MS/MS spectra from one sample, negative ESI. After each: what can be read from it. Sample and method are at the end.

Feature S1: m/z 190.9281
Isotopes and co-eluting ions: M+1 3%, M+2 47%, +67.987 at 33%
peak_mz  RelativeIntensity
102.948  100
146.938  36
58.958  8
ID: Reads as inorganic or metal-containing ion. RT = 5.0 min

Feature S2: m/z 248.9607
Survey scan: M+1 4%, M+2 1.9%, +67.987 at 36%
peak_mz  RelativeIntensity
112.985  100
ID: Reads as inorganic or metal-containing ion. RT = 5.0 min

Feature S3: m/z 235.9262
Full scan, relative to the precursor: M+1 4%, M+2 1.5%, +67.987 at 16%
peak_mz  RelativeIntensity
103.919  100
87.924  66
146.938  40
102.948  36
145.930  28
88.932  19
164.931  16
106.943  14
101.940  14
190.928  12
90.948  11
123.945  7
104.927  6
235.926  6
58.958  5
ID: Reads as inorganic or metal-containing ion. RT = 5.1 min

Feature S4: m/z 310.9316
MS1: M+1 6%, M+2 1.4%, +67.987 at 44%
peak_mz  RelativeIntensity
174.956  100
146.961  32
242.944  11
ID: Reads as inorganic or metal-containing ion. RT = 5.1 min

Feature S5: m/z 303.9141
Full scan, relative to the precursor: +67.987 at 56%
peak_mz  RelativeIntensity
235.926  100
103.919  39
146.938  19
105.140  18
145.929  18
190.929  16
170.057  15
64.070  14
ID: Reads as inorganic or metal-containing ion. RT = 5.1 min

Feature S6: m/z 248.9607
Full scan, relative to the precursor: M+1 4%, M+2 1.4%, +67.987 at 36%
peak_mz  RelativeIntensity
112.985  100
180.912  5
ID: Probably not a sample metabolite as such: salt cluster ion, C4H4O8Na3-. This scan alone may not settle the call. RT = 5.3 min

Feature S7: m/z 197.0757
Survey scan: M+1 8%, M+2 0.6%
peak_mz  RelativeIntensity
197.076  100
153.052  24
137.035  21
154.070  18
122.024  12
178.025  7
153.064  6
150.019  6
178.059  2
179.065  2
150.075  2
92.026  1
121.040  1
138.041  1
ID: Precursor loses H2O to 179.065, HNCO to 154.070. RT = 5.6 min

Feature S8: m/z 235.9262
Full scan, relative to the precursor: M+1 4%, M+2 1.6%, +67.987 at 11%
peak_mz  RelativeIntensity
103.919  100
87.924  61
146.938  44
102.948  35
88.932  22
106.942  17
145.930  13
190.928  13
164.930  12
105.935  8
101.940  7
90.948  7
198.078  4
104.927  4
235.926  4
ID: Reads as inorganic or metal-containing ion. RT = 5.8 min

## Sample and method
Species: Homo sapiens
Acquired on: Thermo Q Exactive HF hybrid Orbitrap
Sample: time: infancy; clinical group: no peanut allergy; method: reversed phase C18, negative mode, targeted PRM, derivatized SCFA; material: stool; treatment: control_infant; chromatography: Reversed phase; Acquity BEH C18 (150 x 2mm, 1.7um)
Title: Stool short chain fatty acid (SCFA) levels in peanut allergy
